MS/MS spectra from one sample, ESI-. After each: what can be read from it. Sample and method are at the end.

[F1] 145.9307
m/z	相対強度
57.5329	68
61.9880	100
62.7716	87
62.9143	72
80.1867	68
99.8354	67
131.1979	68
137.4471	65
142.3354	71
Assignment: Reads as inorganic or metal-containing ion. Retention time: 2.2 min. Energy setting: 35.

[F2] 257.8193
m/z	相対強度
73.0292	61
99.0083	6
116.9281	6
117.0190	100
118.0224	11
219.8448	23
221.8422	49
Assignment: Reads as inorganic or metal-containing ion. This scan alone may not settle the call. The spectrum may be mixed. Retention time: 2.2 min. Energy setting: 35.

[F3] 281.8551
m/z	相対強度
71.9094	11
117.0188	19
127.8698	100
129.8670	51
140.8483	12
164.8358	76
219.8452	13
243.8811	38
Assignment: Reads as inorganic or metal-containing ion. Retention time: 2.2 min. Energy setting: 35.

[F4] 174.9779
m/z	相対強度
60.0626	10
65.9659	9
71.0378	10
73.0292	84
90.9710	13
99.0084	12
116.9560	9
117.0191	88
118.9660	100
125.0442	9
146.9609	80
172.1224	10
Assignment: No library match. No confident formula. The spectrum may be mixed. Retention time: 2.2 min. Energy setting: 35.

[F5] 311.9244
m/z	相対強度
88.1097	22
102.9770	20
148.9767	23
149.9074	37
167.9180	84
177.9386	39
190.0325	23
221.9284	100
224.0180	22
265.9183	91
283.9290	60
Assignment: Reads as inorganic or metal-containing ion. Retention time: 2.2 min. Energy setting: 35.

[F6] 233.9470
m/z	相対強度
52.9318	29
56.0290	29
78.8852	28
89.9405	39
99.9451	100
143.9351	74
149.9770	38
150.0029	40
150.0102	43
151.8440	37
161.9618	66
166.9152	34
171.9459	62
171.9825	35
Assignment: Reads as inorganic or metal-containing ion. Retention time: 2.2 min. Energy setting: 35.

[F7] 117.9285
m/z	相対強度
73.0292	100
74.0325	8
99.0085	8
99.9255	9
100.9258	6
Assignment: Reads as inorganic or metal-containing ion. This scan alone may not settle the call. The spectrum may be mixed. Retention time: 2.3 min. Energy setting: 35.

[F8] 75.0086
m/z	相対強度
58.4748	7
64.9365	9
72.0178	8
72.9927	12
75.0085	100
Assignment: Tentative composition C2H3O3-. Retention time: 2.3 min. Energy setting: 35.

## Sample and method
Organism: Vibrio cholerae
Instrument: Thermo Fusion Orbitrap
Study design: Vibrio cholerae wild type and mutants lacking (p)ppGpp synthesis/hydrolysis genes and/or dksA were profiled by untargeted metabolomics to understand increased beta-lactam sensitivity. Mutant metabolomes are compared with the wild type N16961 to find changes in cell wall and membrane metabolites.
Method: rp neg
Strain: N16961 background
Material: bacterial cells
Sample: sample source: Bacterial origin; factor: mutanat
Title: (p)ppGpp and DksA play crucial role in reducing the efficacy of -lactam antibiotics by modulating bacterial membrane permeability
